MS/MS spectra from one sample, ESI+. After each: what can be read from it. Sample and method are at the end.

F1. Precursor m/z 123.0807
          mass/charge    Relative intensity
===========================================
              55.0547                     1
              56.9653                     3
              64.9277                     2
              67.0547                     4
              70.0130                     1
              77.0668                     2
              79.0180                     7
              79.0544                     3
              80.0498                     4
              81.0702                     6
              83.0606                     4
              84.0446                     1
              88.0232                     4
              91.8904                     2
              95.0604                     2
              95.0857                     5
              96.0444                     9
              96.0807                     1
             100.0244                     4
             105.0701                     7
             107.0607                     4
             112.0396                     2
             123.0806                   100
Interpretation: Precursor loses H2O to 105.0701, CO to 95.0857, C2H2O to 81.0702. Fragments: 105.0701 C8H9+, 95.0857 C7H11+, 81.0702 C6H9+, 79.0544 C6H7+, 79.0180 C5H3O+, 67.0547 C5H7+. Ion formula C8H11O+; adduct and structure open. Possibly formed in the source. Retention time: 3.5 min.

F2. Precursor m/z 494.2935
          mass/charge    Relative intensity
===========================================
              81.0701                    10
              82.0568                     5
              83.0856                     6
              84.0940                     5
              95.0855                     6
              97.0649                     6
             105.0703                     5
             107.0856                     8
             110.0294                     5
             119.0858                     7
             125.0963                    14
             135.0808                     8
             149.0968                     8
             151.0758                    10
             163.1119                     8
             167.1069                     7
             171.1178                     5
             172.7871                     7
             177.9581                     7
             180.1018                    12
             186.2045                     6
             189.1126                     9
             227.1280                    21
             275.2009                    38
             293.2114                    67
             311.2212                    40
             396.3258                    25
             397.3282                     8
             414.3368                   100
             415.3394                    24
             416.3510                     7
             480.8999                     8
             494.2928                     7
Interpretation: Precursor loses SO3 to 414.3368. Peaks explained: 414.3368 C27H44NO2+, 311.2212 C18H31O4+, 293.2114 C18H29O3+. Tentative composition C27H44NO5S+. (p = 0.81). Retention time: 3.5 min.

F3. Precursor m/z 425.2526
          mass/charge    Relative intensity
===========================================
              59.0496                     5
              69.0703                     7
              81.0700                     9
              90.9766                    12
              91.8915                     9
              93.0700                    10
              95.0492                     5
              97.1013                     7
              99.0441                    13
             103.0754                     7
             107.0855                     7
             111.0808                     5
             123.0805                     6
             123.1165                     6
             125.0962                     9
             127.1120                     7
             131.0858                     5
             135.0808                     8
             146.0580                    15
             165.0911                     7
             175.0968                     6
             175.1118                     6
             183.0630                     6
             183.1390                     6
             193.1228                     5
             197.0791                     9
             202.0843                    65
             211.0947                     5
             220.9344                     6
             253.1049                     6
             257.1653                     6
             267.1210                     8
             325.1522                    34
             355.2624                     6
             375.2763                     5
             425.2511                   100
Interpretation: Small ions: 135.0808 C9H11O+, 125.0962 C8H13O+, 107.0855 C8H11+, 103.0754 C5H11O2+, 99.0441 C5H7O2+, 93.0700 C7H9+, 81.0700 C6H9+, 69.0703 C5H9+. No formula scored well. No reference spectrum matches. Retention time: 3.6 min.

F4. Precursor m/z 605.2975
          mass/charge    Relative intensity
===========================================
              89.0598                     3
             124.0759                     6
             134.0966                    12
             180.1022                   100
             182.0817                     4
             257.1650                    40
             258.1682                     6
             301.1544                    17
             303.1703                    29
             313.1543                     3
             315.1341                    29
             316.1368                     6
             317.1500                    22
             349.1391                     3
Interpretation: Fragments: 317.1500 C17H21N2O4+, 315.1341 C17H19N2O4+, 303.1703 C17H23N2O3+, 301.1544 C17H21N2O3+, 257.1650 C16H21N2O+, 180.1022 C10H14NO2+. C33H41N4O7+; most likely C33H40N4O7 as [M+H]+. No structure assigned. Class: Tetrapyrroles and derivatives. (p = 0.81). Retention time: 3.6 min.

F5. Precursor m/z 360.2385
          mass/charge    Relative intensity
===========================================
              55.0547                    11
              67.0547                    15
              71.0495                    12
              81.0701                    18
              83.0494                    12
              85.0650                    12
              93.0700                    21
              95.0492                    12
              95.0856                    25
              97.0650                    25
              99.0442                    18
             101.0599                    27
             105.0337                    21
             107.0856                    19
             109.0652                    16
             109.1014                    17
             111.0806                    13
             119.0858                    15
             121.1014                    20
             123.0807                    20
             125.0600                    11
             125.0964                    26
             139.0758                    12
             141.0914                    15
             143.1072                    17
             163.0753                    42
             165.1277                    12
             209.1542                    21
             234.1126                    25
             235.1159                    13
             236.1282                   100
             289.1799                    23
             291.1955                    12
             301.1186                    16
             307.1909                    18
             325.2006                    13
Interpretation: Precursor loses H2O + NH3 to 325.2006. Fragment formulas: 163.0753 C10H11O2+, 101.0599 C5H9O2+. C18H34NO6+; most likely C18H30O6 as [M+NH4]+. No structure assigned. (p = 0.82). Retention time: 3.5 min.

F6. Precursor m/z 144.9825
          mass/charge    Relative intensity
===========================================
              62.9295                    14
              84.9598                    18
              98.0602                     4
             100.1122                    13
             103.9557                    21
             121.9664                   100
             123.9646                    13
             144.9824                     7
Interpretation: Reads as inorganic or metal-containing ion. (p = 0.80). Retention time: 3.5 min.

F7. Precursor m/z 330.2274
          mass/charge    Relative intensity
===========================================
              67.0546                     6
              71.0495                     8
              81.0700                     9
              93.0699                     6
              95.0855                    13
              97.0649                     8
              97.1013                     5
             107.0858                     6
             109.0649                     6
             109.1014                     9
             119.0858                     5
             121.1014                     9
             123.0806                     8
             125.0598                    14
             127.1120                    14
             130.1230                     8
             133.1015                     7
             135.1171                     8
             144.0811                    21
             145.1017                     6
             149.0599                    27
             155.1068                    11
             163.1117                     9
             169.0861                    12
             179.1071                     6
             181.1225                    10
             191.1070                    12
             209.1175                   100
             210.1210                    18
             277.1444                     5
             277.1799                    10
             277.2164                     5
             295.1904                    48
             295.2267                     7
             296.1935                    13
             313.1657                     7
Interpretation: Precursor loses H2O + NH3 to 295.1904. Fragments: 295.1904 C17H27O4+, 149.0599 C9H9O2+. Ion formula C17H32NO5+; adduct and structure open. (p = 0.96). Retention time: 3.6 min.

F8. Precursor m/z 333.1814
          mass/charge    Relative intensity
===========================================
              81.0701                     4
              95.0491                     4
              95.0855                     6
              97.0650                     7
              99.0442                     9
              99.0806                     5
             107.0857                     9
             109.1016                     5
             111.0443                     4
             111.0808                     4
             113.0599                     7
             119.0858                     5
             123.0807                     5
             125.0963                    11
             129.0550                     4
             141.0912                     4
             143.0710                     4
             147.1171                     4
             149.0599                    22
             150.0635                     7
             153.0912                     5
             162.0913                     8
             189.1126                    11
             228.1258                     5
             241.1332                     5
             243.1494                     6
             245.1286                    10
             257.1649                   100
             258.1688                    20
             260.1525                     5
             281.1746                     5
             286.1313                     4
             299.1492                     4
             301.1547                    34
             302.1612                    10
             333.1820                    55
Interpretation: Precursor loses CH4O to 301.1547. C18H25N2O4+; most likely C18H24N2O4 as [M+H]+. No structure assigned. This scan alone may not settle the call. (p = 0.90). Retention time: 3.5 min.

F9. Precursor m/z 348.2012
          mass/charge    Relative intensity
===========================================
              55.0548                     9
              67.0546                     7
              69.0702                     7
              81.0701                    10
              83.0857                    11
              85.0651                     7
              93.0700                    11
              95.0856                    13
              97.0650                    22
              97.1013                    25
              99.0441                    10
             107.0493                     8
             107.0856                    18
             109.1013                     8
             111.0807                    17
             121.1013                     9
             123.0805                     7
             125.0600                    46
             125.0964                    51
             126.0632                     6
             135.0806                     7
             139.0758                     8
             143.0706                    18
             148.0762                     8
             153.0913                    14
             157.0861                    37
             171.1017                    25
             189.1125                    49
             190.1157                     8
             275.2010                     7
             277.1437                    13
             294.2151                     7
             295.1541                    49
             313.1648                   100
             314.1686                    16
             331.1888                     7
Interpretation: Precursor loses H2O + NH3 to 313.1648. Peaks explained: 313.1648 C16H25O6+, 295.1541 C16H23O5+, 189.1125 C9H17O4+, 125.0964 C8H13O+. Tentative composition C16H30NO7+. Retention time: 3.5 min.

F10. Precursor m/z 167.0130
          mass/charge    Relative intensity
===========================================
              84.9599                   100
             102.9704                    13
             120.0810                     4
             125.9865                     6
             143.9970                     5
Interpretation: Reads as inorganic or metal-containing ion. (p = 0.80). Retention time: 3.5 min.

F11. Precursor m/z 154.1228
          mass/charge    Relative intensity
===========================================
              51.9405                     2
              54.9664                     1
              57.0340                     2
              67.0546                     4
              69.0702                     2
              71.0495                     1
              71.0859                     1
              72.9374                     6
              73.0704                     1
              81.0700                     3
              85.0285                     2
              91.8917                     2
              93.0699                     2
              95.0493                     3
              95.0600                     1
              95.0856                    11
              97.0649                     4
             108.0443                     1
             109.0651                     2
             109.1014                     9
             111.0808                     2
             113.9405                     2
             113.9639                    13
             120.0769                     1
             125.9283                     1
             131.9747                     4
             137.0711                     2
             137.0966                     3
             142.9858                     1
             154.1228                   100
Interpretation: Precursor loses NH3 to 137.0966, CH3NO to 109.1014, C2H7N to 109.0651, C3H9N to 95.0493. Main product ions: 109.1014 C8H13+, 95.0856 C7H11+. Tentative composition C9H16NO+. (p = 0.59). Retention time: 3.6 min.

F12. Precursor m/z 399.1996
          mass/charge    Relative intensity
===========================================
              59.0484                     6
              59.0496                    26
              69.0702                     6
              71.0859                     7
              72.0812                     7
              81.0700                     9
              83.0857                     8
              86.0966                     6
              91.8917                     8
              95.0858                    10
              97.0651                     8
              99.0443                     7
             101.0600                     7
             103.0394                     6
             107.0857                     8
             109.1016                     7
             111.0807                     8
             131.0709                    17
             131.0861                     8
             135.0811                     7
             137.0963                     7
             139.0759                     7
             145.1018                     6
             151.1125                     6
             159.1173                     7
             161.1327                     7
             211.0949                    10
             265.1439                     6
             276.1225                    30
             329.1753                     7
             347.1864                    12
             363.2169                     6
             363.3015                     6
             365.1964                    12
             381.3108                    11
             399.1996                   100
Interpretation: Small ions: 131.0861 C10H11+, 131.0709 C6H11O3+, 107.0857 C8H11+, 97.0651 C6H9O+, 95.0858 C7H11+, 83.0857 C6H11+, 81.0700 C6H9+, 59.0496 C3H7O+. No formula scored well. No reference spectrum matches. Retention time: 3.5 min.

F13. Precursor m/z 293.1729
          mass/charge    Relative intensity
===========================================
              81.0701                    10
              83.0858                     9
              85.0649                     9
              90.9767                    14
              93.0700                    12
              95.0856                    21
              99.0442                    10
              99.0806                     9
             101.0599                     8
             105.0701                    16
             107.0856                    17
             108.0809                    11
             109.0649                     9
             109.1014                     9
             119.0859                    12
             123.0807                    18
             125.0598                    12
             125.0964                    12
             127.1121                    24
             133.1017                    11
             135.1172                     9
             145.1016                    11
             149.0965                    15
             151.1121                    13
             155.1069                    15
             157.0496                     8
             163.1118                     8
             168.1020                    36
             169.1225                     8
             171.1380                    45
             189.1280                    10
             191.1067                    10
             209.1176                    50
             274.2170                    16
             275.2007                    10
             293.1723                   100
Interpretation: Tentative composition C15H26NaO4+. This spectrum alone may not be enough to confirm it. (p = 0.69). Retention time: 3.6 min.

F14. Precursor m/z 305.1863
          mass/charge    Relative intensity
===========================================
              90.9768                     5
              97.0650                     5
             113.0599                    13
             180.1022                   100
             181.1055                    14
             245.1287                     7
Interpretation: Tentative composition C17H25N2O3+. This spectrum alone may not be enough to confirm it. (p = 0.54). Retention time: 3.5 min.

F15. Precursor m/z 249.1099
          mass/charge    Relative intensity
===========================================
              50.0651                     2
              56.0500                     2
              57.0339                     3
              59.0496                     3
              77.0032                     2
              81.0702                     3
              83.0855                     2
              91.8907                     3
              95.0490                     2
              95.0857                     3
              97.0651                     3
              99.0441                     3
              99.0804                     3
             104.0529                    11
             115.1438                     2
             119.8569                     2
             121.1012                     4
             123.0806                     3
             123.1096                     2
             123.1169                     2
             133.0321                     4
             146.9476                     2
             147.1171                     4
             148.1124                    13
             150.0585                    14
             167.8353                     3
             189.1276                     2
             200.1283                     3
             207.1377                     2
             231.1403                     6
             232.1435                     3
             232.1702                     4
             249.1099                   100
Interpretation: Tentative composition C12H18NaO4+. This scan alone may not settle the call. Retention time: 3.6 min.

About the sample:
Source: Homo sapiens
MS platform: Q Exactive
Study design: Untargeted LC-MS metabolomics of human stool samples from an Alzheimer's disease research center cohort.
This injection: material: stool
Project: U19 Stanford ADRC Samples
MassIVE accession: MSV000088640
